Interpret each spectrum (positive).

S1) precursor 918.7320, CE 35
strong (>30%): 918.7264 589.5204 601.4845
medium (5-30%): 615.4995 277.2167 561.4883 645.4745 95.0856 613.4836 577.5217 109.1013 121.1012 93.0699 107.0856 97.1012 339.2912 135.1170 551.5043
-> Small ions: 135.1170 C10H15+, 121.1012 C9H13+, 109.1013 C8H13+, 107.0856 C8H11+, 97.1012 C7H13+, 95.0856 C7H11+, 93.0699 C7H9+. The spectrum may be mixed. Elutes at 586 s.

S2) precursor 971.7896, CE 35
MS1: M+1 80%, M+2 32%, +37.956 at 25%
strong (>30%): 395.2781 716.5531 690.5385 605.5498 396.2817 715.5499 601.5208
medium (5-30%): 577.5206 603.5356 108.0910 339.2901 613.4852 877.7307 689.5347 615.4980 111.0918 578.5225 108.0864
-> Small ions: 111.0918 C6H11N2+. Elutes at 607 s.

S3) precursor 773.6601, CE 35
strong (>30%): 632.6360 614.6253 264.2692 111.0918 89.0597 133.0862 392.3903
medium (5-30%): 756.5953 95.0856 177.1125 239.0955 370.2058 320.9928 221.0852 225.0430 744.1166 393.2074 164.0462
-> Small ions: 111.0918 C6H11N2+, 95.0856 C7H11+, 89.0597 C4H9O2+. Elutes at 586 s.

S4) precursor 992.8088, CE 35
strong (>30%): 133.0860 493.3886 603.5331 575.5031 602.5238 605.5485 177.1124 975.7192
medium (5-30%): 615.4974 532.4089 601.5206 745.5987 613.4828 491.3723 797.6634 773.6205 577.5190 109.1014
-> Small ions: 109.1014 C8H13+. The spectrum may be mixed. Elutes at 584 s.

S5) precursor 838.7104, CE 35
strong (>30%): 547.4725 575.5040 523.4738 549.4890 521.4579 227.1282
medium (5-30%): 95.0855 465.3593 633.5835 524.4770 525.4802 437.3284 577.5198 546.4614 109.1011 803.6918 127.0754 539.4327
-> Small ions: 127.0754 C7H11O2+, 109.1011 C8H13+, 95.0855 C7H11+. The spectrum may be mixed. Elutes at 611 s.

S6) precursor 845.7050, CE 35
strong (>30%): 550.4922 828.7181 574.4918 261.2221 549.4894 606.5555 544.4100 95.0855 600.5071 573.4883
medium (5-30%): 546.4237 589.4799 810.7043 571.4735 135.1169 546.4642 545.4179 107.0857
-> Small ions: 135.1169 C10H15+, 107.0857 C8H11+, 95.0855 C7H11+. Elutes at 604 s.

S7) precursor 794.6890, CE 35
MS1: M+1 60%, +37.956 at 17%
strong (>30%): 493.3900 [C30H53O5+] 495.4057 [C30H55O5+] 605.5513 [C39H73O4+]
medium (5-30%): 109.1010 [C8H13+] 521.4207 [C32H57O5+] 95.0854 [C7H11+] 173.1172 [C9H17O3+] 467.3740 [C28H51O5+]
weak (<5%): 265.2528 [C18H33O+] 155.1066 121.1010
-> Best ion formula, uncertain: C48H92NO7+. Elutes at 602 s.

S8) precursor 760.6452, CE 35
strong (>30%): 133.0861 89.0597 370.3572 241.2166 [C15H29O2+] 443.3537 547.3345 177.1119 301.0598 299.0625
medium (5-30%): 87.0442 [C4H7O2+] 396.0058 307.2994 [C21H39O+] 137.0596 [C8H9O2+] 515.2997 265.2520 [C18H33O+] 103.0390 [C4H7O3+] 194.9318 408.7060
-> Best ion formula, uncertain: C45H87NNaO6+. This ion alone may not settle the call. The spectrum may be mixed. Elutes at 589 s.

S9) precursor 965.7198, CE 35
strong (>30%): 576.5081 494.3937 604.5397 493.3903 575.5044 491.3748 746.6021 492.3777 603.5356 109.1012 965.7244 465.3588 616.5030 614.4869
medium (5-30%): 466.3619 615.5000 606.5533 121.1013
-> Small ions: 121.1013 C9H13+, 109.1012 C8H13+. The spectrum may be mixed. Elutes at 585 s.

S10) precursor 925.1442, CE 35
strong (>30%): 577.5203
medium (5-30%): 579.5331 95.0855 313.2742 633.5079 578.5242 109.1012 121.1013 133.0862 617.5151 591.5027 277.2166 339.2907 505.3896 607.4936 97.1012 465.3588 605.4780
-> Small ions: 121.1013 C9H13+, 109.1012 C8H13+, 97.1012 C7H13+, 95.0855 C7H11+. Elutes at 606 s.

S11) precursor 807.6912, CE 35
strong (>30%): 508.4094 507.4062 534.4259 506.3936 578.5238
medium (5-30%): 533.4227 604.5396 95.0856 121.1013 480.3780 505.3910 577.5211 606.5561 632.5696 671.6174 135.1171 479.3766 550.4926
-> Small ions: 135.1171 C10H15+, 121.1013 C9H13+, 95.0856 C7H11+. Elutes at 595 s.

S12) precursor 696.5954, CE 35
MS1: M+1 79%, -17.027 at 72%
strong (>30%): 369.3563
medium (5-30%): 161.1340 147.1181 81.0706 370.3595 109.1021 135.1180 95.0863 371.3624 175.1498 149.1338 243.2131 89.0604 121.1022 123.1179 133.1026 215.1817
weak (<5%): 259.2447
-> Best ion formula, uncertain: C45H78NO4+. This scan alone may not settle the call. Much of the strong signal is not assigned to this ion. Elutes at 587 s.

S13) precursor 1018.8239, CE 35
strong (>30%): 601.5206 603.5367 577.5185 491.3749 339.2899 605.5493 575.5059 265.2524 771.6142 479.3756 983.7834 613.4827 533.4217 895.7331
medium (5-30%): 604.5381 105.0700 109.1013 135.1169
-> Mass differences fit H2O + NH3 to 983.7834. Small ions: 135.1169 C10H15+, 109.1013 C8H13+, 105.0700 C8H9+. Elutes at 588 s.

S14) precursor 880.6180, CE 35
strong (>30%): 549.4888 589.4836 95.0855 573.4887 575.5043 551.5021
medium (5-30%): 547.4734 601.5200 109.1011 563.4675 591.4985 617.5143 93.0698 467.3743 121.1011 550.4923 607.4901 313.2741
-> Small ions: 121.1011 C9H13+, 109.1011 C8H13+, 95.0855 C7H11+, 93.0698 C7H9+. The spectrum may be mixed. Elutes at 609 s.

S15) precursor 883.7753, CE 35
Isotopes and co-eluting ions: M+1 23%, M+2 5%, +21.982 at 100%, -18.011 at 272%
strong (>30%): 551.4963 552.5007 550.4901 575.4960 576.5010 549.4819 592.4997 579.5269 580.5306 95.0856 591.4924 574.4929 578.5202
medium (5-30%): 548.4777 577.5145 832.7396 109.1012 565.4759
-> Small ions: 109.1012 C8H13+, 95.0856 C7H11+. Elutes at 619 s.

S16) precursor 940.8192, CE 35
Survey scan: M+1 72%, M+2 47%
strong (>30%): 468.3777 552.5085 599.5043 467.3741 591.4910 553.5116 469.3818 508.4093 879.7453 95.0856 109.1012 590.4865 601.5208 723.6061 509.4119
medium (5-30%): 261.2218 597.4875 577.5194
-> Small ions: 109.1012 C8H13+, 95.0856 C7H11+. Elutes at 603 s.

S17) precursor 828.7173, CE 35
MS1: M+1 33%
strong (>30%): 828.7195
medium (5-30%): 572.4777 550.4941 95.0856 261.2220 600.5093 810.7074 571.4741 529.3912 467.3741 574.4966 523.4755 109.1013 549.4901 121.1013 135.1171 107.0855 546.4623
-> Best ion formula, uncertain: C53H95O6+. What was isolated is the M+1 isotope of that ion. Elutes at 611 s.

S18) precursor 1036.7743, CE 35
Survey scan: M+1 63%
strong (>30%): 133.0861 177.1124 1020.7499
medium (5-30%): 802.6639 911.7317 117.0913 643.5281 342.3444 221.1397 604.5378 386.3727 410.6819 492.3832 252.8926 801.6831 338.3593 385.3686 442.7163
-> Small ions: 117.0913 C6H13O2+. Elutes at 618 s.

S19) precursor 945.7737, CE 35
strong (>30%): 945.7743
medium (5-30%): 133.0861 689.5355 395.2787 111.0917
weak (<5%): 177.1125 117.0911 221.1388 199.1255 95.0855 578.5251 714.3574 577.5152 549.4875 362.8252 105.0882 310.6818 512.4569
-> Small ions: 117.0911 C6H13O2+, 111.0917 C6H11N2+, 95.0855 C7H11+. Elutes at 600 s.

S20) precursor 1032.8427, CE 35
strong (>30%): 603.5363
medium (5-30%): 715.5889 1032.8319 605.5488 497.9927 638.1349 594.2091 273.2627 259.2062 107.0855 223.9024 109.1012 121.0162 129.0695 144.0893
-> Small ions: 129.0695 C10H9+, 109.1012 C8H13+, 107.0855 C8H11+. Elutes at 603 s.

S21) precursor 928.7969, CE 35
strong (>30%): 575.5042 [C37H67O4+] 193.1227 [C12H17O2+] 603.5361 [C39H71O4+] 95.0856 [C7H11+] 629.4801 [C39H65O6+] 579.5306 578.5221 109.1013 [C8H13+]
medium (5-30%): 577.5197 [C37H69O4+] 339.2909 [C21H39O3+] 893.7499 111.0917 135.1173 [C10H15+] 277.2167 [C18H29O2+] 495.3980 [C37H51+] 121.1014 [C9H13+] 313.2754 [C22H35N+•] 494.3951 [C30H54O5+•]
-> Best ion formula, uncertain: C58H106NO7+. This ion alone may not settle the call. The spectrum may be mixed. Elutes at 619 s.

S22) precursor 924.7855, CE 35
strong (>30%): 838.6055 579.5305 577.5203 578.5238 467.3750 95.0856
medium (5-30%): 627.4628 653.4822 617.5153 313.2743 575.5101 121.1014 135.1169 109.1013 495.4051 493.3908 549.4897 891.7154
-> Small ions: 135.1169 C10H15+, 121.1014 C9H13+, 109.1013 C8H13+, 95.0856 C7H11+. The spectrum may be mixed. Elutes at 603 s.

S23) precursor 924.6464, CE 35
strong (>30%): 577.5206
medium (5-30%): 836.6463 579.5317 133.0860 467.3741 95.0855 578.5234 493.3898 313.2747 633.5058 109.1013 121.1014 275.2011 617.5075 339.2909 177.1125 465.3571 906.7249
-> Small ions: 121.1014 C9H13+, 109.1013 C8H13+, 95.0855 C7H11+. Elutes at 610 s.

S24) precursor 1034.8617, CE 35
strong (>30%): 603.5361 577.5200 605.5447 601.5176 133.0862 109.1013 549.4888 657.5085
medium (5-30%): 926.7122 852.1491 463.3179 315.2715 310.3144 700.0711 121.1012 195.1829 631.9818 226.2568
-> Small ions: 121.1012 C9H13+, 109.1013 C8H13+. Elutes at 585 s.

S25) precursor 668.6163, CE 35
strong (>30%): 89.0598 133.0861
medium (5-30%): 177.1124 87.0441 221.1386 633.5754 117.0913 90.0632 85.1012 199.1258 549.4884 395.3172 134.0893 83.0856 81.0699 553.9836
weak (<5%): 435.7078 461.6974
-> Small ions: 117.0913 C6H13O2+, 89.0598 C4H9O2+, 87.0441 C4H7O2+, 85.1012 C6H13+, 83.0856 C6H11+, 81.0699 C6H9+. Elutes at 587 s.

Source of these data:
Species: Homo sapiens
MS platform: Obitrap ID-X Tribrid
Decomposition stage: Fresh
Clinical group: deceased body donor
Time: 2-10 days (fresh, pre-placement)
Method: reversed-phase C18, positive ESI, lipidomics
Material: tibial bone
Dataset: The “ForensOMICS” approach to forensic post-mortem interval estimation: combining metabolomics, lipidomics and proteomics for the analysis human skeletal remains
